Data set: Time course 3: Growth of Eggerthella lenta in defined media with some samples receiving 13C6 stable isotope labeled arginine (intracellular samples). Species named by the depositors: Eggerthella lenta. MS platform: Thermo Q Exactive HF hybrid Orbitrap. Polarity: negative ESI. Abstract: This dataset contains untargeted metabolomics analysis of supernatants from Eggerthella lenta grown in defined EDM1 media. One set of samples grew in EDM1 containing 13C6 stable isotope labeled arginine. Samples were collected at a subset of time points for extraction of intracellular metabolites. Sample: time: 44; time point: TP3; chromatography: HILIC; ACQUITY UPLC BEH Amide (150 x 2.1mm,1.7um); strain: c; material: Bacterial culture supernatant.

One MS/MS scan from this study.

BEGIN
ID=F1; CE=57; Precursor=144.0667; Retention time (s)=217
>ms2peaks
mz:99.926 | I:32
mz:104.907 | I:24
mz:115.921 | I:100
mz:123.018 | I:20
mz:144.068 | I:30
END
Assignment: Composition C6H10NO3-; not identified further. This scan alone may not settle the call. Some main peaks are unassigned, so the spectrum may be mixed.
